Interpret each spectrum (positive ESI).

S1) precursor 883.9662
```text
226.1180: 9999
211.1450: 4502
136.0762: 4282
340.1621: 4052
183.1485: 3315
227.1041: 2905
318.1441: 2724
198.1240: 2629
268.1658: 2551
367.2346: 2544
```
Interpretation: Low-mass fragments fit 136.0762 C8H10NO+. Commonly read as 136.0762 (tyrosine immonium), though other structures fit. Elutes at 4.7 min.

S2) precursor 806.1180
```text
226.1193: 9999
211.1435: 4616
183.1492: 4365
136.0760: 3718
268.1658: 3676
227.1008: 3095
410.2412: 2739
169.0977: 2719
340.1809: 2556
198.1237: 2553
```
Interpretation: Not annotated. Elutes at 4.8 min.

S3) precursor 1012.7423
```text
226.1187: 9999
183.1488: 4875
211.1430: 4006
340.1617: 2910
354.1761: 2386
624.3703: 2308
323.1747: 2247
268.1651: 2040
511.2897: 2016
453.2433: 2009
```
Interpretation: Unknown. Elutes at 4.9 min.

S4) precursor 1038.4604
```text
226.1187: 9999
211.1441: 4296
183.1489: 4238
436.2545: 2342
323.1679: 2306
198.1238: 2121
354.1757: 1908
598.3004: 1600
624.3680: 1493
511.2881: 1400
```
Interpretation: Unassigned. Elutes at 5.0 min.

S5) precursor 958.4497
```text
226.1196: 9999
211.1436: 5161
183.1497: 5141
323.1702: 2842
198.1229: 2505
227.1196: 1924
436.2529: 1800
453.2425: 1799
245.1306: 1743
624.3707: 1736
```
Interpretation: No annotation. Elutes at 5.0 min.

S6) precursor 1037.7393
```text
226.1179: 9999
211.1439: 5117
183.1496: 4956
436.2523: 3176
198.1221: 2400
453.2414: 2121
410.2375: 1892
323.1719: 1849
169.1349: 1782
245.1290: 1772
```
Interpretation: Low-mass fragments fit 169.1349 C9H17N2O+. Elutes at 5.0 min.

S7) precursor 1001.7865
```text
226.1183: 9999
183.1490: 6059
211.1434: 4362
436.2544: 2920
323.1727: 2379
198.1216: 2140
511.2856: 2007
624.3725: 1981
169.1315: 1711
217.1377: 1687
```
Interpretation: Unassigned. Elutes at 5.0 min.

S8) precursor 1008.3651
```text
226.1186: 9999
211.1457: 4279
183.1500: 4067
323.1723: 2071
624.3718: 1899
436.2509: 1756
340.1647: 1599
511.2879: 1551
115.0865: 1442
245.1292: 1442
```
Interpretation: Low-mass fragments fit 115.0865 C5H11N2O+. Elutes at 5.1 min.

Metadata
Species: Homo sapiens
Mass spectrometer: maXis
Run details: clinical group: healthy; material: breast milk; extract: methanol-water (4:1); method: positive ESI, C18 RP-UPLC, maXis Impact, 10 uL injection
